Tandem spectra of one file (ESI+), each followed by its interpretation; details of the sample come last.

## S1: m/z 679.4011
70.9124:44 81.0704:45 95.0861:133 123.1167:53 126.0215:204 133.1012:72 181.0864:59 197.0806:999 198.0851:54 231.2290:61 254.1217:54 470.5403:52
Fragments with one fitting formula: 133.1012 C10H13+, 123.1167 C9H15+, 95.0861 C7H11+. No formula scored well. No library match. RT 7.3 min.

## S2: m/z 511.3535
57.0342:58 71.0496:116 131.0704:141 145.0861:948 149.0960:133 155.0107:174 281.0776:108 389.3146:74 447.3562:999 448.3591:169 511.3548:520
Fragments with one fitting formula: 71.0496 C4H7O+, 57.0342 C3H5O+. No formula scored well. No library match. RT 6.8 min.

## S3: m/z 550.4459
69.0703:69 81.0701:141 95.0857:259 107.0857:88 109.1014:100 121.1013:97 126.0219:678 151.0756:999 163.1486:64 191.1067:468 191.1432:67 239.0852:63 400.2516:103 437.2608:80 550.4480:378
Fragments with one fitting formula: 163.1486 C12H19+, 121.1013 C9H13+, 109.1014 C8H13+, 107.0857 C8H11+, 95.0857 C7H11+, 81.0701 C6H9+, 69.0703 C5H9+. No formula scored well. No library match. RT 6.1 min.

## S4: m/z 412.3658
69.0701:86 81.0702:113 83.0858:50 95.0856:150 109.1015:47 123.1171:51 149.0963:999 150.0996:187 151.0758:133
Fragments with one fitting formula: 149.0963 C10H13O+, 123.1171 C9H15+, 95.0856 C7H11+, 83.0858 C6H11+, 81.0702 C6H9+, 69.0701 C5H9+. No formula scored well. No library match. RT 6.8 min.

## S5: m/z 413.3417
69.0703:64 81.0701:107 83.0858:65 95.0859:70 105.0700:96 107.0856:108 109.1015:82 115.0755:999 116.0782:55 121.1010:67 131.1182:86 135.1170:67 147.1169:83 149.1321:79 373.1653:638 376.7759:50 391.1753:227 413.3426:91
C28H45O2+; most likely C28H44O2 as [M+H]+. No structure assigned. Class: Steroids and steroid derivatives. RT 6.2 min.
Ranked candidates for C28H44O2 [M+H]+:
- 1alpha-hydroxyvitamin D2, C=C1C(=CC=C2CCCC3(C)C2CCC3C(C)C=CC(C)C(C)C)CC(O)CC1O 0.36
- 25-hydroxyvitamin D2, C=C1CCC(O)CC1=CC=C1CCCC2(C)C1CCC2C(C)C=CC(C)C(C)(C)O 0.19
- something else 0.45
Assigned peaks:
- m/z 413.3426 precursor
- m/z 149.1321 C11H17+
- m/z 147.1169 C11H15+
- m/z 135.1170 C10H15+
- m/z 121.1010 C9H13+
- m/z 115.0755 C6H11O2+
- m/z 109.1015 C8H13+
- m/z 107.0856 C8H11+
- m/z 105.0700 C8H9+
- m/z 95.0859 C7H11+
- m/z 83.0858 C6H11+
- m/z 81.0701 C6H9+
- m/z 69.0703 C5H9+

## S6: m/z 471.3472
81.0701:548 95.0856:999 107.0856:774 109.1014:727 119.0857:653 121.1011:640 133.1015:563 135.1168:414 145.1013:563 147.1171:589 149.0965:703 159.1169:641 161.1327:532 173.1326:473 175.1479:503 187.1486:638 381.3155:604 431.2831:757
C30H47O4+; most likely C30H46O4 as [M+H]+. No structure assigned. RT 5.1 min.
Ranked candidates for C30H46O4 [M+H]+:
- CC1(C)CCC2(C(=O)O)CCC3(C)C(=CCC4C5(C)CCC(=O)C(C)(CO)C5CCC43C)C2C1 0.05
- CC1(C)CCC2(C=O)CCC3(C)C(=CCC4C5(C)CC(O)C(O)C(C)(C=O)C5CCC43C)C2C1 0.05
- C=C(C)C1CCC2(C(=O)O)CCC3(C)C(CCC4C5(C)CCC(=O)C(C)(CO)C5CCC43C)C12 0.03
- something else 0.87
Assigned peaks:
- m/z 381.3155 C27H41O+ (C3H6O3 lost)
- m/z 187.1486 C14H19+
- m/z 175.1479 C13H19+
- m/z 173.1326 C13H17+
- m/z 161.1327 C12H17+
- m/z 159.1169 C12H15+
- m/z 149.0965 C10H13O+
- m/z 147.1171 C11H15+
- m/z 145.1013 C11H13+
- m/z 135.1168 C10H15+
- m/z 133.1015 C10H13+
- m/z 121.1011 C9H13+
- m/z 119.0857 C9H11+
- m/z 109.1014 C8H13+
- m/z 107.0856 C8H11+
- m/z 95.0856 C7H11+
- m/z 81.0701 C6H9+

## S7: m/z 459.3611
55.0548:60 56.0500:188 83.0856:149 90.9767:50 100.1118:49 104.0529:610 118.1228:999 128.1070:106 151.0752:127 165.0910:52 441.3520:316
C25H51N2O3S+; most likely C25H50N2O3S as [M+H]+. No structure assigned. Class: Carboxylic acids and derivatives. RT 7.5 min.
Ranked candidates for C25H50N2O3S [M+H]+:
- CCCCCCCCCCCCCC(=O)NC(CCSC)C(=O)NC(CO)CC(C)C (in silico) 0.10
- something else 0.90
Assigned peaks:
- m/z 441.3520 C25H49N2O2S+ (H2O lost)
- m/z 165.0910 C10H13O2+
- m/z 151.0752 C9H11O2+
- m/z 128.1070 C7H14NO+
- m/z 118.1228 C6H16NO+
- m/z 104.0529 C4H10NS+
- m/z 100.1118 C6H14N+
- m/z 83.0856 C6H11+
- m/z 56.0500 C3H6N+
- m/z 55.0548 C4H7+

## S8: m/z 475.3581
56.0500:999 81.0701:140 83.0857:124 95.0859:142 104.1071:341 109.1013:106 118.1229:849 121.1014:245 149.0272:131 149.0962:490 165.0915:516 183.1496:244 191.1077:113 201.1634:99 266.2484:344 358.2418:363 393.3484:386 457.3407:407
Fragments with one fitting formula: 121.1014 C9H13+, 118.1229 C6H16NO+, 109.1013 C8H13+, 104.1071 C5H14NO+, 95.0859 C7H11+, 83.0857 C6H11+, 81.0701 C6H9+, 56.0500 C3H6N+. Possible markers: 104.1071 (choline). No formula scored well. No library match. RT 6.4 min.

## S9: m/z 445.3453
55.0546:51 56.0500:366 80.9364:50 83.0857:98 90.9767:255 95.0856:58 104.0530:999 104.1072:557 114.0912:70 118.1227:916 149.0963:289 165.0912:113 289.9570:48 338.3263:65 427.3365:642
Best ion formula, uncertain: C24H49N2O3S+. RT 7.2 min.
Ranked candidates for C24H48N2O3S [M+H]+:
- CCCCCCCCCCCCCC(=O)NC(CCSC)C(=O)NC(CO)C(C)C (in silico) 0.17
- something else 0.83
Assigned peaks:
- m/z 427.3365 C24H47N2O2S+ (H2O lost)
- m/z 165.0912 C10H13O2+
- m/z 149.0963 C10H13O+
- m/z 118.1227 C6H16NO+
- m/z 114.0912 C6H12NO+
- m/z 104.1072 C5H14NO+
- m/z 104.0530 C4H10NS+
- m/z 95.0856 C7H11+
- m/z 83.0857 C6H11+
- m/z 56.0500 C3H6N+
- m/z 55.0546 C4H7+

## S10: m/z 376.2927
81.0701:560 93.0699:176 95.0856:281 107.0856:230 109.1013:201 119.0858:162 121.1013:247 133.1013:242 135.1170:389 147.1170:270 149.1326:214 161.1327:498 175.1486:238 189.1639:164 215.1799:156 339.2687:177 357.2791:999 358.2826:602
Neutral losses: H2O to 358.2826. Fragments with one fitting formula: 161.1327 C12H17+, 149.1326 C11H17+, 147.1170 C11H15+, 135.1170 C10H15+, 133.1013 C10H13+, 121.1013 C9H13+, 119.0858 C9H11+, 109.1013 C8H13+, 107.0856 C8H11+, 95.0856 C7H11+, 93.0699 C7H9+, 81.0701 C6H9+. No formula scored well. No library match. RT 5.1 min.

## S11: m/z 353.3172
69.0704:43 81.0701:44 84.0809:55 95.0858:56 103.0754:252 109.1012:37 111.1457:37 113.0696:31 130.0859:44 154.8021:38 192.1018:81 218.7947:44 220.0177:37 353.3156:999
Ranked ion formulas (unconfirmed): C21H41N2O2+ (score 0.55, explains 68%). If right, neutral C21H40N2O2, [M+H]+. If C21H41N2O2+: assigned ions: 130.0859 C6H12NO2+, 109.1012 C8H13+, 103.0754 C5H11O2+, 95.0858 C7H11+, 84.0809 C5H10N+, 81.0701 C6H9+, 69.0704 C5H9+. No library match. RT 6.1 min.

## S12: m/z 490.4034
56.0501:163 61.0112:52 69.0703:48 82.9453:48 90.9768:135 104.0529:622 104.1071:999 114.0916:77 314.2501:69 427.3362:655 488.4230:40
Fragments with one fitting formula: 114.0916 C6H12NO+, 104.1071 C5H14NO+, 56.0501 C3H6N+. Possible markers: 104.1071 (choline). No formula scored well. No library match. RT 7.3 min.

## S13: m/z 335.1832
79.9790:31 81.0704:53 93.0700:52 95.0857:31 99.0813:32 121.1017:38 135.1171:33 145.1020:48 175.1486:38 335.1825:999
Best ion formula, uncertain: C17H28NaO5+. This spectrum alone may not be enough to confirm it. RT 5.3 min.
Assigned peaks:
- m/z 335.1825 precursor
- m/z 175.1486 C13H19+
- m/z 145.1020 C11H13+
- m/z 135.1171 C10H15+
- m/z 121.1017 C9H13+
- m/z 99.0813 C6H11O+
- m/z 95.0857 C7H11+
- m/z 93.0700 C7H9+
- m/z 81.0704 C6H9+

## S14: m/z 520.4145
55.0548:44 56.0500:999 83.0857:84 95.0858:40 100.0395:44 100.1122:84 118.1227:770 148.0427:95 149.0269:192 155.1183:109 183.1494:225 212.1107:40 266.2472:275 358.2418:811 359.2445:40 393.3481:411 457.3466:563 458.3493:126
Fragments with one fitting formula: 155.1183 C8H15N2O+, 118.1227 C6H16NO+, 100.1122 C6H14N+, 83.0857 C6H11+, 56.0500 C3H6N+. No formula scored well. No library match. RT 6.6 min.

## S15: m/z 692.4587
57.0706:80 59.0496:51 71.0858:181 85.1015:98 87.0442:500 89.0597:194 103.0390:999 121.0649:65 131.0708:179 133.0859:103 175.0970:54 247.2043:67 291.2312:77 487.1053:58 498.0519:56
Tentatively CCCCCCCCCc1ccc(OCCOCCOCCOCCOCCOCCOCCOCCOCCOCC(=O)O)cc1 or a related isomer (C35H62O12, [M+NH4]+). RT 6.8 min.
Ranked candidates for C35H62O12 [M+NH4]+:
- CCCCCCCCCc1ccc(OCCOCCOCCOCCOCCOCCOCCOCCOCCOCC(=O)O)cc1 0.42
- CCC(C)CCC(CC)c1ccc(OCCOCCOCCOCCOCCOCCOCCOCCOCCOCC(=O)O)cc1 0.06
- something else 0.52
Assigned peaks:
- m/z 291.2312 C19H31O2+
- m/z 175.0970 C8H15O4+
- m/z 133.0859 C6H13O3+
- m/z 131.0708 C6H11O3+
- m/z 121.0649 C8H9O+
- m/z 103.0390 C4H7O3+
- m/z 89.0597 C4H9O2+
- m/z 87.0442 C4H7O2+
- m/z 85.1015 C6H13+
- m/z 71.0858 C5H11+
- m/z 59.0496 C3H7O+
- m/z 57.0706 C4H9+

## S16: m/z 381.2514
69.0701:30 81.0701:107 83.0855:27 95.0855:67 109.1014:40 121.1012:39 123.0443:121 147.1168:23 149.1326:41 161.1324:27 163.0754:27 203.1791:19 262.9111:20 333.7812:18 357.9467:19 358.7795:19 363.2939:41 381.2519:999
Fragments with one fitting formula: 161.1324 C12H17+, 149.1326 C11H17+, 147.1168 C11H15+, 123.0443 C7H7O2+, 121.1012 C9H13+, 109.1014 C8H13+, 95.0855 C7H11+, 83.0855 C6H11+, 81.0701 C6H9+, 69.0701 C5H9+. Ranked ion formulas (unconfirmed): C24H33N2O2+ (score 0.19, explains 78%). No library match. RT 6.1 min.

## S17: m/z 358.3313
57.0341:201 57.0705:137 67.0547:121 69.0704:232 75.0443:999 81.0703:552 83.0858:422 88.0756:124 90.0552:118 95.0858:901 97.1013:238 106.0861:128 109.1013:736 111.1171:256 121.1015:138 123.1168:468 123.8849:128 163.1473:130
C21H44NO3+; most likely C21H40O3 as [M+NH4]+. No structure assigned. RT 7.0 min.
Assigned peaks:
- m/z 163.1473 C12H19+
- m/z 123.1168 C9H15+
- m/z 121.1015 C9H13+
- m/z 111.1171 C8H15+
- m/z 109.1013 C8H13+
- m/z 97.1013 C7H13+
- m/z 95.0858 C7H11+
- m/z 83.0858 C6H11+
- m/z 81.0703 C6H9+
- m/z 75.0443 C3H7O2+
- m/z 69.0704 C5H9+
- m/z 67.0547 C5H7+
- m/z 57.0705 C4H9+
- m/z 57.0341 C3H5O+

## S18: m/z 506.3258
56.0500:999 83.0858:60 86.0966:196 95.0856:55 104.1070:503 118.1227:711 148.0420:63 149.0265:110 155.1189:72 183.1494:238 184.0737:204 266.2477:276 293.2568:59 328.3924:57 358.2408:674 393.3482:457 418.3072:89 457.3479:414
Fragments with one fitting formula: 155.1189 C8H15N2O+, 118.1227 C6H16NO+, 104.1070 C5H14NO+, 95.0856 C7H11+, 86.0966 C5H12N+, 83.0858 C6H11+, 56.0500 C3H6N+. Possible markers: 104.1070 (choline). No formula scored well. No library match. RT 6.6 min.

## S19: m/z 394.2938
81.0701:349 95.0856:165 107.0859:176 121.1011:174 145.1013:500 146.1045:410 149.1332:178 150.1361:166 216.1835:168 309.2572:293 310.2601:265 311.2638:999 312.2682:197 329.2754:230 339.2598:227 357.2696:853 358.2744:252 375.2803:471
Fragments with one fitting formula: 149.1332 C11H17+, 145.1013 C11H13+, 121.1011 C9H13+, 107.0859 C8H11+, 95.0856 C7H11+, 81.0701 C6H9+. No formula scored well. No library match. RT 5.4 min.

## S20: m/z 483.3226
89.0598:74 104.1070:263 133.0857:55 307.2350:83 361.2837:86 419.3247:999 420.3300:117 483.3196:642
Fragments with one fitting formula: 104.1070 C5H14NO+, 89.0598 C4H9O2+. Possible markers: 104.1070 (choline). No formula scored well. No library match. RT 6.4 min.

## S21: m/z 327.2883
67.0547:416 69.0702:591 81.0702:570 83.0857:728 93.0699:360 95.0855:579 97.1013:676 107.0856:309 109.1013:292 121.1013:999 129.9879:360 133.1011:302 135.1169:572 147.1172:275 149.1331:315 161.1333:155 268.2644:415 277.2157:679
C20H39O3+; most likely C20H38O3 as [M+H]+. No structure assigned. RT 7.1 min.
Assigned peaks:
- m/z 161.1333 C12H17+
- m/z 149.1331 C11H17+
- m/z 147.1172 C11H15+
- m/z 135.1169 C10H15+
- m/z 133.1011 C10H13+
- m/z 121.1013 C9H13+
- m/z 109.1013 C8H13+
- m/z 107.0856 C8H11+
- m/z 97.1013 C7H13+
- m/z 95.0855 C7H11+
- m/z 93.0699 C7H9+
- m/z 83.0857 C6H11+
- m/z 81.0702 C6H9+
- m/z 69.0702 C5H9+
- m/z 67.0547 C5H7+

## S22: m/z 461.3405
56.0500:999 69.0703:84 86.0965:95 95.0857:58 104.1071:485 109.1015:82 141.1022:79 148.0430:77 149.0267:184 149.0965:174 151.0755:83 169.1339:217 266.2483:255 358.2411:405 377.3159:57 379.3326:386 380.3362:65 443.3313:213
Neutral losses: H2O to 443.3313. Fragments with one fitting formula: 149.0965 C10H13O+, 109.1015 C8H13+, 104.1071 C5H14NO+, 95.0857 C7H11+, 86.0965 C5H12N+, 69.0703 C5H9+, 56.0500 C3H6N+. Possible markers: 104.1071 (choline). Ranked ion formulas (unconfirmed): C24H49N2O4S+ (score 0.43, explains 100%). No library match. RT 6.3 min.

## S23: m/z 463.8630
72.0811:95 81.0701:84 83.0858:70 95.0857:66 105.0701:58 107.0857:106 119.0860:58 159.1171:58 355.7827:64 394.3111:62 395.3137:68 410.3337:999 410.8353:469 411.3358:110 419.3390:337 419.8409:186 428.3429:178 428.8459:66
Fragments with one fitting formula: 159.1171 C12H15+, 119.0860 C9H11+, 107.0857 C8H11+, 105.0701 C8H9+, 95.0857 C7H11+, 83.0858 C6H11+, 81.0701 C6H9+, 72.0811 C4H10N+. No formula scored well. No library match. RT 5.2 min.

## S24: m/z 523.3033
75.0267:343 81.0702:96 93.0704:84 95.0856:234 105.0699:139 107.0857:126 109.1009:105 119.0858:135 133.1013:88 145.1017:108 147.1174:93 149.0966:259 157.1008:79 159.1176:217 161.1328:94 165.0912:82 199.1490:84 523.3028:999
Fragments with one fitting formula: 161.1328 C12H17+, 159.1176 C12H15+, 157.1008 C12H13+, 149.0966 C10H13O+, 147.1174 C11H15+, 145.1017 C11H13+, 133.1013 C10H13+, 119.0858 C9H11+, 109.1009 C8H13+, 107.0857 C8H11+, 105.0699 C8H9+, 95.0856 C7H11+, 93.0704 C7H9+, 81.0702 C6H9+. No formula scored well. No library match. RT 5.3 min.

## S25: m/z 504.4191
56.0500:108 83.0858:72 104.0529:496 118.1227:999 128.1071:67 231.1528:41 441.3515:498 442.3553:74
Fragments with one fitting formula: 118.1227 C6H16NO+, 83.0858 C6H11+, 56.0500 C3H6N+. Ranked ion formulas (unconfirmed): C27H58N3O3S+ (score 0.18, explains 87%). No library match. RT 7.5 min.
